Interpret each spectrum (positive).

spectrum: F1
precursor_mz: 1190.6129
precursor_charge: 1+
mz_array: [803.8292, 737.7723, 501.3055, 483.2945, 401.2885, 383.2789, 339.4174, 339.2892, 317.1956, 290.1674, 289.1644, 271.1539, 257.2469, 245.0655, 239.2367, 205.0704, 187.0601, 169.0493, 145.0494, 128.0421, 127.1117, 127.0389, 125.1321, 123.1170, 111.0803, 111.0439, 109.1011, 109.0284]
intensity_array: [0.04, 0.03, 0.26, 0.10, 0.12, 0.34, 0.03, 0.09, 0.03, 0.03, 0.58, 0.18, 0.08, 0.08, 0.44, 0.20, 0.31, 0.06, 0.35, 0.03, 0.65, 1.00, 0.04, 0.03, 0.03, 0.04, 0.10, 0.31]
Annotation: Small ions: 109.1011 C8H13+, 109.0284 C6H5O2+. Formula: undetermined. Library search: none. Elutes at 7.5 min.

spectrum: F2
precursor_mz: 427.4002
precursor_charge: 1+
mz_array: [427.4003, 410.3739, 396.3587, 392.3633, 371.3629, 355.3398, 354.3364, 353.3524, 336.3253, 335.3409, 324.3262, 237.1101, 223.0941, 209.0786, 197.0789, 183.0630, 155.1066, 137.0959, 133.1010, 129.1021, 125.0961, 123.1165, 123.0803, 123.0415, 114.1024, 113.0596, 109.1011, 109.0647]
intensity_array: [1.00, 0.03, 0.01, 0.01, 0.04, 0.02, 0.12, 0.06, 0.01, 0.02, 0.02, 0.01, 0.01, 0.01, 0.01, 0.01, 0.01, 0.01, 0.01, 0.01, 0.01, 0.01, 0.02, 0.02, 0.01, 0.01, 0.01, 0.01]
label: ["C24H51N4O2+ (precursor)", "C24H48N3O2+ loss of NH3", "C23H46N3O2+ loss of CH5N", "C24H46N3O+ loss of H2O + NH3", "C22H47N2O2+ loss of C2H4N2", null, "C22H44NO2+ loss of C2H7N3", "C22H45N2O+ loss of C2H6N2O", "C22H42NO+ loss of C2H9N3O", "C22H43N2+ loss of C2H8N2O2", "C21H42NO+", null, null, null, null, null, "C9H15O2+", "C9H13O+", "C10H13+", "C6H13N2O+", "C8H13O+", "C9H15+", "C8H11O+", null, "C5H12N3+", "C6H9O2+", "C8H13+", "C7H9O+"]
Annotation: Ion formula probably C24H51N4O2+. Elutes at 7.4 min.

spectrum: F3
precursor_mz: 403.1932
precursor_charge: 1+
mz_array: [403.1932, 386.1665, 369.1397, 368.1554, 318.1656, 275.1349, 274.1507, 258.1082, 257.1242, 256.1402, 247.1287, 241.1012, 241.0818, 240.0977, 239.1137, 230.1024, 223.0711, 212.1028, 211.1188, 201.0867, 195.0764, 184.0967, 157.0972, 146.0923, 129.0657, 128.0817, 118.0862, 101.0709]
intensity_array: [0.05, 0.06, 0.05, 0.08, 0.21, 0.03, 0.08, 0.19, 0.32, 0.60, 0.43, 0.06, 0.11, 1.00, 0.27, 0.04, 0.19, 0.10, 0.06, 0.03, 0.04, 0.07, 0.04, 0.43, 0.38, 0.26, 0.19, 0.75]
label: ["C15H27N6O7+ (precursor)", "C15H24N5O7+ loss of NH3", null, "C15H22N5O6+ loss of H2O + NH3", "C13H24N3O6+ loss of C2H3N3O", null, "C10H20N5O4+", "C10H16N3O5+", "C10H17N4O4+", null, "C10H19N2O5+", null, "C10H13N2O5+", "C10H14N3O4+", null, null, "C10H11N2O4+", "C9H14N3O3+", null, null, "C9H11N2O3+", "C9H14NO3+", null, "C5H12N3O2+", "C5H9N2O2+", "C5H10N3O+", "C5H12NO2+", "C4H9N2O+"]
Annotation: [M+H]+ of C15H26N6O7; a weak lead is Gln-Gln-Gln, NC(=O)CCC(N)C(=O)NC(CCC(N)=O)C(=O)NC(CCC(N)=O)C(=O)O or something close to it. Elutes at 0.8 min.

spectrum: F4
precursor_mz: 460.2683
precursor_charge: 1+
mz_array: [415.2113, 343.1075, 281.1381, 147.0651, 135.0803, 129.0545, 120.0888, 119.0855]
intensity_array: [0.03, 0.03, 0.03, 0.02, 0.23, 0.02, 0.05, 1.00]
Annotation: Ranked ion formulas (unconfirmed): C26H38NO6+ 0.66. Assuming C26H38NO6+: main product ions: 135.0803 C9H11O+, 119.0855 C9H11+. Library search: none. Elutes at 6.5 min.

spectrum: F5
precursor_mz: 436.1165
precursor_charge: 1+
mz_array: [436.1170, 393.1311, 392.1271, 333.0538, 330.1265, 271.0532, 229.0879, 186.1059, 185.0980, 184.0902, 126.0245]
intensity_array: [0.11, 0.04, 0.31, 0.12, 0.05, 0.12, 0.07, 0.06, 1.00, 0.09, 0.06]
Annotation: Mass differences fit CO2 to 392.1271. Ranked ion formulas (unconfirmed): C19H22N3O7S+ 0.39. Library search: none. Elutes at 0.6 min.

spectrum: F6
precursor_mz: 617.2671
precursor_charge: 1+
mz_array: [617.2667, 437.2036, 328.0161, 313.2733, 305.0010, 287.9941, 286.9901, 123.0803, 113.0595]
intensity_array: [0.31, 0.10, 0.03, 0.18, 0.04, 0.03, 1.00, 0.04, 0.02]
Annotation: Mass differences fit C6H12O6 to 437.2036. Ranked ion formulas (unconfirmed): C26H41N4O13+ 0.23. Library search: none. Elutes at 7.2 min.

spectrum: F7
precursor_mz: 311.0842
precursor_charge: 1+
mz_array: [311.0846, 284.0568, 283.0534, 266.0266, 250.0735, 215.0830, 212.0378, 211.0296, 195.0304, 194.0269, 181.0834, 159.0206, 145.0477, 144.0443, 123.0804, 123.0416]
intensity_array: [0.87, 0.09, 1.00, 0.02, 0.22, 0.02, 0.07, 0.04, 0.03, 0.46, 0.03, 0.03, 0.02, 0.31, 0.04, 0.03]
label: ["C17H15N2O2S+ (precursor)", null, "C15H11N2O2S+ loss of C2H4", null, "C15H10N2O2+•", null, null, null, null, "C9H8NO2S+", null, null, null, "C9H6NO+", null, null]
Annotation: Ion formula probably C17H15N2O2S+. Elutes at 5.8 min.

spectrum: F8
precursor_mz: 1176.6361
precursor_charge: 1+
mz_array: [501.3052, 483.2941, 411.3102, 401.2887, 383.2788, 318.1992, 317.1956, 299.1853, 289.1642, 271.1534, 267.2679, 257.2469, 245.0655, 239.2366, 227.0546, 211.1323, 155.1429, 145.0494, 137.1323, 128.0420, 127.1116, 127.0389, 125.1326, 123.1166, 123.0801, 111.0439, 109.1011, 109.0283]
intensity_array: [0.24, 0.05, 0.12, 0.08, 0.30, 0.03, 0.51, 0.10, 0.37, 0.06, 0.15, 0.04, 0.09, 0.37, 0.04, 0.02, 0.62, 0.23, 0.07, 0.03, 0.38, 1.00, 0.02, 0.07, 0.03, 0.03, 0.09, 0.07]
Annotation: Small ions: 137.1323 C10H17+, 123.1166 C9H15+, 109.1011 C8H13+. Formula: undetermined. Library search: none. Elutes at 7.6 min.

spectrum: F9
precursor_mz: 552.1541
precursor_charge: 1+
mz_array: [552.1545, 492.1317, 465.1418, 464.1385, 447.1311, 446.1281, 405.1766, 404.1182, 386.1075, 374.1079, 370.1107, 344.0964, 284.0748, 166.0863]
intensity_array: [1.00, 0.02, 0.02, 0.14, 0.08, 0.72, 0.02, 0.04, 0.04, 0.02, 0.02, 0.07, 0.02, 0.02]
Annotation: Formula: undetermined. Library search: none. Elutes at 1.9 min.

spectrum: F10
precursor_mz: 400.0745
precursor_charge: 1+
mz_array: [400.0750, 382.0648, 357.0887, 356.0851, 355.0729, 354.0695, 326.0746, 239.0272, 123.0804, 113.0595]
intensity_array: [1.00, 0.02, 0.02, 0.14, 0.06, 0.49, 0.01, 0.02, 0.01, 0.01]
label: ["C21H16ClFNO4+ (precursor)", "C21H14ClFNO3+ loss of H2O", null, "C20H16ClFNO2+ loss of CO2", null, "C20H14ClFNO2+ loss of CH2O2", null, null, null, null]
Annotation: Ion formula probably C21H16ClFNO4+. Elutes at 6.3 min.
Structure candidates for C21H15ClFNO4 [M+H]+, most likely first: O=C(Cc1ccc(Oc2ccnc(C(=O)O)c2)cc1)Cc1ccc(Cl)c(F)c1: 31%; something else: 69%

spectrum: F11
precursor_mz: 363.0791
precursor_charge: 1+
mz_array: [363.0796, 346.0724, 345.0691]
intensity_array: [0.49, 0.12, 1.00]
label: ["C20H15N2O3S+ (precursor)", null, "C20H13N2O2S+ loss of H2O"]
Annotation: Ion formula probably C20H15N2O3S+. This ion alone may not settle the call. Elutes at 5.3 min.

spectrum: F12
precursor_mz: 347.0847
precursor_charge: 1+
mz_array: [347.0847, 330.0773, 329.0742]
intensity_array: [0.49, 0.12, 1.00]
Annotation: Mass differences fit H2O to 329.0742. Ranked ion formulas (unconfirmed): C14H16N2NaO7+ 0.18; C15H24BrO4+ 0.14; C11H20KN2O8+ 0.10. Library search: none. Elutes at 6.2 min.

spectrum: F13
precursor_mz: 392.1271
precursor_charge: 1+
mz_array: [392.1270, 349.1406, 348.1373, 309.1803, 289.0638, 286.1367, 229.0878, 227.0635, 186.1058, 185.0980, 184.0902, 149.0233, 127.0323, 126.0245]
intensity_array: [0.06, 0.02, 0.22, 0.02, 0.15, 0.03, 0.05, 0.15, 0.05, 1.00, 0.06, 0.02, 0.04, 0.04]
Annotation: Mass differences fit CO2 to 348.1373. Ranked ion formulas (unconfirmed): C18H22N3O5S+ 0.87. If right, neutral C18H21N3O5S, [M+H]+. Assuming C18H22N3O5S+: assigned ions: 348.1373 C17H22N3O3S+, 289.0638 C14H13N2O3S+, 227.0635 C13H11N2S+, 186.1058 C8H16N3S+, 184.0902 C8H14N3S+. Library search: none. Elutes at 0.9 min.

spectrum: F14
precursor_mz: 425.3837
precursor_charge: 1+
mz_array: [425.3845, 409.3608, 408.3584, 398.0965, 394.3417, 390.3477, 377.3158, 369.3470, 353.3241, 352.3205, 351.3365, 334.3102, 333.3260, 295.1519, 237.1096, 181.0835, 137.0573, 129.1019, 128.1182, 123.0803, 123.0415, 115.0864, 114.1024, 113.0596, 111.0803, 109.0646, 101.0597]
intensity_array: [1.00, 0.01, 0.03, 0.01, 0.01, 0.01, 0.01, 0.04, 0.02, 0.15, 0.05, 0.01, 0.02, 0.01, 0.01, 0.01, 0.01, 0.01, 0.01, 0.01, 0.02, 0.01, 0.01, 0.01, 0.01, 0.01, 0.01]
label: ["C24H49N4O2+ (precursor)", null, "C24H46N3O2+ loss of NH3", null, "C23H44N3O2+ loss of CH5N", null, null, "C22H45N2O2+ loss of C2H4N2", null, "C22H42NO2+ loss of C2H7N3", "C22H43N2O+ loss of C2H6N2O", null, "C22H41N2+ loss of C2H8N2O2", null, null, null, null, "C6H13N2O+", "C6H14N3+", "C8H11O+", null, "C5H11N2O+", "C5H12N3+", "C6H9O2+", null, "C7H9O+", null]
Annotation: Likely formula C24H48N4O2 ([M+H]+, ion C24H49N4O2+). Elutes at 7.1 min.

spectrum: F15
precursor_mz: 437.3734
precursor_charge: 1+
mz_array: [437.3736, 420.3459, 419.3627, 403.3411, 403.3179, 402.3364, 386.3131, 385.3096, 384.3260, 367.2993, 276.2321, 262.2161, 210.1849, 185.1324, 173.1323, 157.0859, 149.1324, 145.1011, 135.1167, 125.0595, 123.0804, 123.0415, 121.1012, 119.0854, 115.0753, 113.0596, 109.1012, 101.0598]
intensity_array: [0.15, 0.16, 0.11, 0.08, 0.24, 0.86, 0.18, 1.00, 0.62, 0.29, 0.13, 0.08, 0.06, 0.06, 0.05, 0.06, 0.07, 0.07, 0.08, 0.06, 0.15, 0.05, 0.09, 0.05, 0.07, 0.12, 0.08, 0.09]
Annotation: Mass differences fit NH3 to 420.3459, H2O to 419.3627, H2O + NH3 to 402.3364. Ranked ion formulas (unconfirmed): C26H49N2O3+ 0.90. If right, neutral C26H48N2O3, [M+H]+. Assuming C26H49N2O3+: peaks explained: 420.3459 C26H46NO3+, 419.3627 C26H47N2O2+, 402.3364 C26H44NO2+, 384.3260 C26H42NO+, 276.2321 C18H30NO+, 262.2161 C17H28NO+, 210.1849 C13H24NO+, 185.1324 C14H17+, 173.1323 C13H17+, 157.0859 C8H13O3+, 149.1324 C11H17+, 145.1011 C11H13+, 135.1167 C10H15+, 125.0595 C7H9O2+, 123.0804 C8H11O+, 121.1012 C9H13+, 119.0854 C9H11+, 115.0753 C6H11O2+, 113.0596 C6H9O2+, 109.1012 C8H13+, 101.0598 C5H9O2+. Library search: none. Elutes at 7.3 min.

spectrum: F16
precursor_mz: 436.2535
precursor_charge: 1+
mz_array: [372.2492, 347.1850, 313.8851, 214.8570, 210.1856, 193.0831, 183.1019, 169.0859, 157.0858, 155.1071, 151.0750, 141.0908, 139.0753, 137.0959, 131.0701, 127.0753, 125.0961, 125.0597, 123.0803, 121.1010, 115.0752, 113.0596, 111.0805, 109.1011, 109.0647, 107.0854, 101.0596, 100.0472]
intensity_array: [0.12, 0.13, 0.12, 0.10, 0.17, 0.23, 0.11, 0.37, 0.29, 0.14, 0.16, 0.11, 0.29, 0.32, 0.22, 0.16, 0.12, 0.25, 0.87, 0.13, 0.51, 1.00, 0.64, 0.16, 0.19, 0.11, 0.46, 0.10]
label: [null, "C20H27O5+ loss of H11NO4", null, null, "C13H24NO+", null, "C10H15O3+", "C9H13O3+", "C8H13O3+", "C9H15O2+", "C9H11O2+", "C8H13O2+", "C8H11O2+", "C9H13O+", "C6H11O3+", "C7H11O2+", "C8H13O+", "C7H9O2+", "C8H11O+", "C9H13+", "C6H11O2+", "C6H9O2+", "C7H11O+", "C8H13+", "C7H9O+", "C8H11+", "C5H9O2+", null]
Annotation: Likely formula C20H34O9 ([M+NH4]+, ion C20H38NO9+). Elutes at 6.8 min.

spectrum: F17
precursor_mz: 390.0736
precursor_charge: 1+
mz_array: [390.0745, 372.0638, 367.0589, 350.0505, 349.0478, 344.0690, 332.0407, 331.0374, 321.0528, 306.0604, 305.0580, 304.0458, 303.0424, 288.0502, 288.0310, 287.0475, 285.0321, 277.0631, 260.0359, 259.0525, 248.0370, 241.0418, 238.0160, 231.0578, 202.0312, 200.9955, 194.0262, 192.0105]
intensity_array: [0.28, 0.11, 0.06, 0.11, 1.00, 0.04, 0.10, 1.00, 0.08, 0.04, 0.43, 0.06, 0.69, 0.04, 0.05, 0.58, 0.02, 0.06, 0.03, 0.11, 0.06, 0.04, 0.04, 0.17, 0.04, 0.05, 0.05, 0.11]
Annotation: Mass differences fit H2O to 372.0638. Ranked ion formulas (unconfirmed): C15H15F3N3O4S+ 0.88. If right, neutral C15H14F3N3O4S, [M+H]+. Assuming C15H15F3N3O4S+: peaks explained: 372.0638 C15H13F3N3O3S+, 349.0478 C13H12F3N2O4S+, 331.0374 C13H10F3N2O3S+, 321.0528 C12H12F3N2O3S+, 303.0424 C12H10F3N2O2S+, 288.0310 C12H9F3NO2S+, 248.0370 C12H10NO3S+. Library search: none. Elutes at 1.5 min.

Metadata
Source: Streptomyces sp.
MS platform: Q Exactive
Study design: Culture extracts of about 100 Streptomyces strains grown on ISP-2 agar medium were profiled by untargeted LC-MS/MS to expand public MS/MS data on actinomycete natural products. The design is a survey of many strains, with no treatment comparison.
Sample metadata: medium: ISP-2 agar; extract: methanol; time: 14 days; material: culture extract; method: C18 reversed phase, positive mode DDA, Q Exactive
Data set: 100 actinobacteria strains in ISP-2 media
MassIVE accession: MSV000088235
